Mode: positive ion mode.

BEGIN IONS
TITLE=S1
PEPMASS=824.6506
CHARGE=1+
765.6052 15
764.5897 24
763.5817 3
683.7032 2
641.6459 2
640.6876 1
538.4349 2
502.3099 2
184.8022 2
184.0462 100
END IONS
Ion formula probably C48H91NO7P+. This scan alone may not settle the call. Retention time: 22.9 min.

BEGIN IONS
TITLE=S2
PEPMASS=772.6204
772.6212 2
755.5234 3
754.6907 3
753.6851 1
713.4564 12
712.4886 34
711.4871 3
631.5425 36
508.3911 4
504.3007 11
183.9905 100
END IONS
Ion formula probably C44H87NO7P+. This scan alone may not settle the call. Retention time: 22.7 min.

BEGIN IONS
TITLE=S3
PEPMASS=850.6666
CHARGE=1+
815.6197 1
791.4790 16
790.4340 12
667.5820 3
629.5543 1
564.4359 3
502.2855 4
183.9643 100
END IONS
Likely the lipid PC O-42:5 (C50H92NO7P, [M+H]+). This scan alone may not settle the call. Retention time: 23.0 min.
Peak assignments: 183.9643 C2H3NO7P+

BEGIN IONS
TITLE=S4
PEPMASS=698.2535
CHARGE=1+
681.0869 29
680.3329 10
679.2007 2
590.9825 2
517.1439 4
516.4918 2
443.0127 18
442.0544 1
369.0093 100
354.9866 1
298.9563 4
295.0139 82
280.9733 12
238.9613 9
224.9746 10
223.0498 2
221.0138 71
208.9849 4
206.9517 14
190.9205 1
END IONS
Likely siloxane background ion. This scan alone may not settle the call. Retention time: 23.0 min.

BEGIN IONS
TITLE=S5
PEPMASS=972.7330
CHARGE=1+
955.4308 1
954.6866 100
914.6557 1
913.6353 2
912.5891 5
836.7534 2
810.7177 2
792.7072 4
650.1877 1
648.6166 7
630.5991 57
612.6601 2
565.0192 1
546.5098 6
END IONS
Ion formula probably C54H102NO13+. This scan alone may not settle the call. Much of the strong signal is not assigned to this ion. Retention time: 23.0 min.

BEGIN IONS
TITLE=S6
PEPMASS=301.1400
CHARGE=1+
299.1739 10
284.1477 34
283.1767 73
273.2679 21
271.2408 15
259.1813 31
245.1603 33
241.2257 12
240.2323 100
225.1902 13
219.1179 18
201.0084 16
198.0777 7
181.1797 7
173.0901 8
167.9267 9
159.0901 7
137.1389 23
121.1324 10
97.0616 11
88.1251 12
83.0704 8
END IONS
Ion formula probably C16H22NaO4+. This scan alone may not settle the call. Much of the strong signal is not assigned to this ion. Retention time: 22.9 min.

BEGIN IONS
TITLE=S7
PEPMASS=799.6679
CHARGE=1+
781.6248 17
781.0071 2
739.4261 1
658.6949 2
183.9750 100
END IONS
Ion formula probably C46H92N2O6P+. This scan alone may not settle the call. Retention time: 23.0 min.

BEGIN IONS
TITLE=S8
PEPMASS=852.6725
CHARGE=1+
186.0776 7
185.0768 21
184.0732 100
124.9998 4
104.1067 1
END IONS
Likely the lipid PC O-42:5 (C50H92NO7P, [M+H]+). The selected precursor is its M+2 isotope peak. Retention time: 22.9 min.

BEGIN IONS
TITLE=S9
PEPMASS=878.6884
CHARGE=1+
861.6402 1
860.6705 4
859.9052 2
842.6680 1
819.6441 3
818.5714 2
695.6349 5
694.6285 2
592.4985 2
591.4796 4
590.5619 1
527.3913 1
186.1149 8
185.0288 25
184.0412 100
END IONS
Ion formula probably C52H95NO7P+. The selected precursor is its M+2 isotope peak. Retention time: 23.0 min.

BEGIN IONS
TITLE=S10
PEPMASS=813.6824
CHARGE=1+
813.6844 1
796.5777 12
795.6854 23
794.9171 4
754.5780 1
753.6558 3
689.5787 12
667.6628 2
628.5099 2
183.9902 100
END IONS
Composition C47H94N2O6P+; not identified further. This scan alone may not settle the call. Retention time: 23.0 min.

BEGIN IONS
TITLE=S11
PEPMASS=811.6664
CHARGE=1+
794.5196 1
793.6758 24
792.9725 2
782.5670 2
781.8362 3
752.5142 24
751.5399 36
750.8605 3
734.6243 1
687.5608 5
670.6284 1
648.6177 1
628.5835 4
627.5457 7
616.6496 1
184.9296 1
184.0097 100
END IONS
Ion formula probably C47H92N2O6P+. This scan alone may not settle the call. Retention time: 22.8 min.

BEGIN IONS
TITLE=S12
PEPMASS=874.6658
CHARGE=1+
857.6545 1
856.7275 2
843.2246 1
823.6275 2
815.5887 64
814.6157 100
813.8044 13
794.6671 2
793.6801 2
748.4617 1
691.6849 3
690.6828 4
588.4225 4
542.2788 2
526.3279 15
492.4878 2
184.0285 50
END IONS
Ion formula probably C52H93NO7P+. This scan alone may not settle the call. Retention time: 22.8 min.

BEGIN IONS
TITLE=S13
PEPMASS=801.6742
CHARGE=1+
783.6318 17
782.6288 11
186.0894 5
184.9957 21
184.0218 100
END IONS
Ion formula probably C46H92N2O6P+. The selected precursor is its M+2 isotope peak. Retention time: 22.9 min.

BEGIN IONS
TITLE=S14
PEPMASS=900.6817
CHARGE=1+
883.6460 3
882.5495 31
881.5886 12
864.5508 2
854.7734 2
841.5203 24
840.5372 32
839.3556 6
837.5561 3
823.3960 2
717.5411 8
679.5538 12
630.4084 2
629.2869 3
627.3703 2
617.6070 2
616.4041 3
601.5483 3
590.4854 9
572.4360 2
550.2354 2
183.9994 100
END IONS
Likely the lipid PC O-46:8 (C54H94NO7P, [M+H]+). This scan alone may not settle the call. Retention time: 22.7 min.
Peak assignments: 183.9994 C3H7NO6P+; 679.5538 C44H73NO4+•

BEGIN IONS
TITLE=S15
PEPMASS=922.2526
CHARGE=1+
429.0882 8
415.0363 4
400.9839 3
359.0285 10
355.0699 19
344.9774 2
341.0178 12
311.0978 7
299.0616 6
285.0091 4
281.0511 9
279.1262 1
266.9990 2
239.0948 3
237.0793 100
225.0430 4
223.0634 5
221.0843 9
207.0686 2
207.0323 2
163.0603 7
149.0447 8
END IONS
Likely siloxane background ion. Retention time: 23.0 min.

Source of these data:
Species: Homo sapiens
Instrument: LTQ Velos ETD
This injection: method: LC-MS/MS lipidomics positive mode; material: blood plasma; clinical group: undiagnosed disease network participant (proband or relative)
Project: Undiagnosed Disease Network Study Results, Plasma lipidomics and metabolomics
